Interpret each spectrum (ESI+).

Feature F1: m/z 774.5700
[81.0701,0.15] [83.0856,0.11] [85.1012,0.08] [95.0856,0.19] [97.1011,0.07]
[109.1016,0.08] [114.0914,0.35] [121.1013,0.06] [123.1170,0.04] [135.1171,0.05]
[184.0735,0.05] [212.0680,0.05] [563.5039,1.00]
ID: Tentatively CCCCCCCCC=CCCCCCCCC(=O)OC(COC(=O)CCCCCCCCCCCC)COP(=O)(O)OCCNC(=O)CCCCC or a related isomer (C42H80NO9P, [M+H]+). Confidence 0.53. Observed at 1172 s.

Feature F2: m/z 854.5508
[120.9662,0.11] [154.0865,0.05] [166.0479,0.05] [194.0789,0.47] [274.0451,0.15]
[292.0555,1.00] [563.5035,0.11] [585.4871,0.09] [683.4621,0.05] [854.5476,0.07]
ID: Best ion formula, uncertain: C44H82NNaO11P+. Confidence 0.58. Observed at 1175 s.

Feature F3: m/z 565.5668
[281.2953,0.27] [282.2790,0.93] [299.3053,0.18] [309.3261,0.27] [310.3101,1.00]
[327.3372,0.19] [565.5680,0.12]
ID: Fragment formulas: 310.3101 C20H40NO+, 309.3261 C20H41N2+, 282.2790 C18H36NO+. Tentatively N-[2-(hexadecanoylamino)ethyl]octadecanamide, CCCCCCCCCCCCCCCCCC(=O)NCCNC(=O)CCCCCCCCCCCCCCC or a related isomer (C36H72N2O2, [M+H]+). Class: Fatty Acyls. Confidence 0.51. Observed at 1174 s.
Possible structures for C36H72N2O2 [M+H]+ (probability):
  0.51 N-[2-(hexadecanoylamino)ethyl]octadecanamide, CCCCCCCCCCCCCCCCCC(=O)NCCNC(=O)CCCCCCCCCCCCCCC
  0.49 none of these

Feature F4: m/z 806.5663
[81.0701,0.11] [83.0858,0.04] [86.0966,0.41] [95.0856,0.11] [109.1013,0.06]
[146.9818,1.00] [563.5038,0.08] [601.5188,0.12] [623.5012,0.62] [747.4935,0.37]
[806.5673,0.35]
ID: Precursor loses C3H9N to 747.4935. Ion C44H82NNaO8P+, likely [M+Na]+ of C44H82NO8P; structure open. Class: Glycerophospholipids. Confidence 0.82. Observed at 1170 s.

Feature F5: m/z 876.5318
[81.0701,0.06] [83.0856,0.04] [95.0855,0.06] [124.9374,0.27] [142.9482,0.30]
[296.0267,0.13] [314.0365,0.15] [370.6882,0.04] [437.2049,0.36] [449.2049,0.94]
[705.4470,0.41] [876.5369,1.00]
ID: Small ions: 95.0855 C7H11+, 81.0701 C6H9+. No formula scored well. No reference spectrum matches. Observed at 1172 s.

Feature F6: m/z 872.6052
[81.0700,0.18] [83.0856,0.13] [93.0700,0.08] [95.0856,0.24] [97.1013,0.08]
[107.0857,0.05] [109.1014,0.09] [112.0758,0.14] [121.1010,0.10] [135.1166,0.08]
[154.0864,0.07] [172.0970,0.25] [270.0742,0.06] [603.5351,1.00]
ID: Assigned ions: 603.5351 C39H71O4+, 172.0970 C8H14NO3+, 95.0856 C7H11+, 81.0700 C6H9+. Ion C47H87NO11P+, likely [M+H]+ of C47H86NO11P; structure open. Confidence 0.75. Observed at 1182 s.

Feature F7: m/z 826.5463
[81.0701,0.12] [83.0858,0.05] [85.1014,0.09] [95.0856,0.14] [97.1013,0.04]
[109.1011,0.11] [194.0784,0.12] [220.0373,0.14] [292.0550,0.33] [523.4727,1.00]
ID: Tentatively CCCCCCCCCCCCCC(=O)OCC(COP(=O)(O)OCC(COC(=O)CCO)OC(=O)CCC)OC(=O)CCCCCCCCCCCCC or a related isomer (C41H77O13P, [M+NH4]+). Confidence 0.51. Observed at 1169 s.

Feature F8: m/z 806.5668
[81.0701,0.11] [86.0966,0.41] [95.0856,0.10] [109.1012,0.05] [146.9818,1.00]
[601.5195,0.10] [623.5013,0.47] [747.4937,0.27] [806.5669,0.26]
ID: Precursor loses C3H9N to 747.4937. Ion C44H82NNaO8P+, likely [M+Na]+ of C44H82NO8P; structure open. Class: Glycerophospholipids. Confidence 0.83. Observed at 1182 s.

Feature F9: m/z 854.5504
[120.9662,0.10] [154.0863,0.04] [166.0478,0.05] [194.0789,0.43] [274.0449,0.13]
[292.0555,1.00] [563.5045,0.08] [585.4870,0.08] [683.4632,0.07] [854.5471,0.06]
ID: Peaks explained: 292.0555 C8H16NNaO7P+, 194.0789 C8H13NNaO3+. Best ion formula, uncertain: C44H82NNaO11P+. Confidence 0.58. Observed at 1181 s.

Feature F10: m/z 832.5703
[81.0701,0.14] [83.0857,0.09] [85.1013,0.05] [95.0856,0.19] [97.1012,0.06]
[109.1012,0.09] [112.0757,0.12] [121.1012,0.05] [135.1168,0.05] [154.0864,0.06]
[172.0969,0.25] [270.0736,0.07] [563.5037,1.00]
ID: Main product ions: 563.5037 C36H67O4+, 172.0969 C8H14NO3+, 112.0757 C6H10NO+, 95.0856 C7H11+, 83.0857 C6H11+, 81.0701 C6H9+. Best ion formula, uncertain: C44H83NO11P+. Confidence 0.57. Observed at 1176 s.

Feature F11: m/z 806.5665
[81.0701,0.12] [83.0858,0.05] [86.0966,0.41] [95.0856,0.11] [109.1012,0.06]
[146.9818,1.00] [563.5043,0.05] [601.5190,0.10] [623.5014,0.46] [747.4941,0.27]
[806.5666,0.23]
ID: Precursor loses C3H9N to 747.4941. Ion C44H82NNaO8P+, likely [M+Na]+ of C44H82NO8P; structure open. Class: Glycerophospholipids. Confidence 0.83. Observed at 1176 s.

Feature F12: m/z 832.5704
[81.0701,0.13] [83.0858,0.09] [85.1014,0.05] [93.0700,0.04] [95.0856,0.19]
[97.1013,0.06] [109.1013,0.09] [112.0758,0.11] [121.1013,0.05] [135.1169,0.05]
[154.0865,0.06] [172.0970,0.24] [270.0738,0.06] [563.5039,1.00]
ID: Fragment formulas: 563.5039 C36H67O4+, 172.0970 C8H14NO3+, 95.0856 C7H11+, 81.0701 C6H9+. Best ion formula, uncertain: C44H83NO11P+. Confidence 0.57. Observed at 1182 s.

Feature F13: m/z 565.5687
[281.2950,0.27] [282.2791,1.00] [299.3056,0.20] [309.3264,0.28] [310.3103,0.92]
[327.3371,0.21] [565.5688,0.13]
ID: Fragment formulas: 327.3371 C20H43N2O+, 310.3103 C20H40NO+, 309.3264 C20H41N2+, 299.3056 C18H39N2O+, 282.2791 C18H36NO+, 281.2950 C18H37N2+. Tentatively N-[2-(hexadecanoylamino)ethyl]octadecanamide, CCCCCCCCCCCCCCCCCC(=O)NCCNC(=O)CCCCCCCCCCCCCCC or a related isomer (C36H72N2O2, [M+H]+). Class: Fatty Acyls. Confidence 0.51. Observed at 1179 s.
Possible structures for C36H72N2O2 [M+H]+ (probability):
  0.51 N-[2-(hexadecanoylamino)ethyl]octadecanamide, CCCCCCCCCCCCCCCCCC(=O)NCCNC(=O)CCCCCCCCCCCCCCC
  0.49 none of these

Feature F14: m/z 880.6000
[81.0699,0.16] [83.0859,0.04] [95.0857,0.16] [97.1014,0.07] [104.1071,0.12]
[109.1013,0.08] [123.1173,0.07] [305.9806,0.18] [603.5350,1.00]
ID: Best ion formula, uncertain: C47H88NNaO10P+. This ion alone may not settle the call. Confidence 0.58. Observed at 1169 s.

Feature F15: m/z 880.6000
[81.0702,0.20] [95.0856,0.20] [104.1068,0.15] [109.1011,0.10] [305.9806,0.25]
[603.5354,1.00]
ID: Best ion formula, uncertain: C47H88NNaO10P+. This ion alone may not settle the call. Confidence 0.56. Observed at 1170 s.

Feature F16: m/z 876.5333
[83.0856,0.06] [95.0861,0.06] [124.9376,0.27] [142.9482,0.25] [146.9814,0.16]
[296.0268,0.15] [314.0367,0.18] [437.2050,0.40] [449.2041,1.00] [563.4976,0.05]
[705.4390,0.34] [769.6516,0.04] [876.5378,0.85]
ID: Small ions: 95.0861 C7H11+, 83.0856 C6H11+. No formula scored well. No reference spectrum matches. Observed at 1181 s.

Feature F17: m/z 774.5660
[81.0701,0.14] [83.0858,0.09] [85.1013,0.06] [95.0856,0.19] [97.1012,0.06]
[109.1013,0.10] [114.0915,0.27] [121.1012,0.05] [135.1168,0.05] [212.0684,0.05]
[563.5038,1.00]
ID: Tentatively CCCCCCCCC=CCCCCCCCC(=O)OC(COC(=O)CCCCCCCCCCCC)COP(=O)(O)OCCNC(=O)CCCCC or a related isomer (C42H80NO9P, [M+H]+). Confidence 0.53. Observed at 1183 s.

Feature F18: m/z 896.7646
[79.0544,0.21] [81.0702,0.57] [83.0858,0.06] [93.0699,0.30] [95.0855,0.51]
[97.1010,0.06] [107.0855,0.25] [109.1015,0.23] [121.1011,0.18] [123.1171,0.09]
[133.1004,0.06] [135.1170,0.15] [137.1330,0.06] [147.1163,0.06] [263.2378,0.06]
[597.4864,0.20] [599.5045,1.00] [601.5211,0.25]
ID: Best ion formula, uncertain: C55H103NNaO6+. This ion alone may not settle the call. Confidence 0.57. Observed at 1180 s.

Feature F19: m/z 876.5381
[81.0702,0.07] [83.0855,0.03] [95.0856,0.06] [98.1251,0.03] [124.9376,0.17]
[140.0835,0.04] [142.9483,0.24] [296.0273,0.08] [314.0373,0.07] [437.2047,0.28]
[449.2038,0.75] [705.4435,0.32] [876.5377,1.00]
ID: Best ion formula, uncertain: C45H81NO13P+. The selected precursor is its M+2 isotope peak. Confidence 0.51. Observed at 1179 s.

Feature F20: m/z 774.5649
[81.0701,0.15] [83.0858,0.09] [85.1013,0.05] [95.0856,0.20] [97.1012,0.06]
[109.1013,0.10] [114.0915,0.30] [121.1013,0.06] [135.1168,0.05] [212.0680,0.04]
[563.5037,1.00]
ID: Tentatively CCCCCCCCC=CCCCCCCCC(=O)OC(COC(=O)CCCCCCCCCCCC)COP(=O)(O)OCCNC(=O)CCCCC or a related isomer (C42H80NO9P, [M+H]+). Confidence 0.53. Observed at 1177 s.

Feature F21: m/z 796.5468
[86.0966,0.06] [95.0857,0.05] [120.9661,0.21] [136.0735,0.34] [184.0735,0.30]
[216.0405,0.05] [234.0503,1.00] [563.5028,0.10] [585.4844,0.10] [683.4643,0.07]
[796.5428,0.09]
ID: Main product ions: 585.4844 C36H66NaO4+, 234.0503 C6H14NNaO5P+, 216.0405 C6H12NNaO4P+, 136.0735 C6H11NNaO+, 95.0857 C7H11+, 86.0966 C5H12N+. Best ion formula, uncertain: C42H80NNaO9P+. Confidence 0.66. Observed at 1179 s.

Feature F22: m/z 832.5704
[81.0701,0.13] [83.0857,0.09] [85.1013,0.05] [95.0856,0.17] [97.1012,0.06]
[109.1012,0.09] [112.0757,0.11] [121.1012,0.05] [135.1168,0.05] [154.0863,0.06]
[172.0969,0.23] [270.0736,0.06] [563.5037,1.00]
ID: Best ion formula, uncertain: C44H83NO11P+. Confidence 0.57. Observed at 1170 s.

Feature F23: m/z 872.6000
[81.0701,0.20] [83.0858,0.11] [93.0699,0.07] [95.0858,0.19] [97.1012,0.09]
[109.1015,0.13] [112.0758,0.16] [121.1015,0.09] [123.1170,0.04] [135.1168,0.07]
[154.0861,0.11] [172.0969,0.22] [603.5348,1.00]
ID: Fragment formulas: 603.5348 C39H71O4+, 172.0969 C8H14NO3+, 112.0758 C6H10NO+, 109.1015 C8H13+, 95.0858 C7H11+, 81.0701 C6H9+. Ion C47H87NO11P+, likely [M+H]+ of C47H86NO11P; structure open. Confidence 0.75. Observed at 1179 s.

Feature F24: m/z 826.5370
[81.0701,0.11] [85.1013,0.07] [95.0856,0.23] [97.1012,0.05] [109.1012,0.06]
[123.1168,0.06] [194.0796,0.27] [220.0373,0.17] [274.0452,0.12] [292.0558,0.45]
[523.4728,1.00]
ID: Small ions: 95.0856 C7H11+, 85.1013 C6H13+, 81.0701 C6H9+. No formula scored well. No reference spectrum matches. Observed at 1170 s.

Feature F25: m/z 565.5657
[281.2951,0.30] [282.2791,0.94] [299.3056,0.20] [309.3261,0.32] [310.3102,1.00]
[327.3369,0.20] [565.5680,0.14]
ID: Main product ions: 310.3102 C20H40NO+, 309.3261 C20H41N2+, 282.2791 C18H36NO+, 281.2951 C18H37N2+. Tentatively N-[2-(hexadecanoylamino)ethyl]octadecanamide, CCCCCCCCCCCCCCCCCC(=O)NCCNC(=O)CCCCCCCCCCCCCCC or a related isomer (C36H72N2O2, [M+H]+). Class: Fatty Acyls. Confidence 0.51. Observed at 1183 s.
Possible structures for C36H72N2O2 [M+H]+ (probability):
  0.51 N-[2-(hexadecanoylamino)ethyl]octadecanamide, CCCCCCCCCCCCCCCCCC(=O)NCCNC(=O)CCCCCCCCCCCCCCC
  0.49 none of these

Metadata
Organism: Serratia plymuthica
Acquired on: Q-Exactive
Preparation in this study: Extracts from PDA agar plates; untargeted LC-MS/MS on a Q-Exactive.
Medium: PDA agar
Treatment: monoculture
Data set: Fusarium - Serratia Interaction
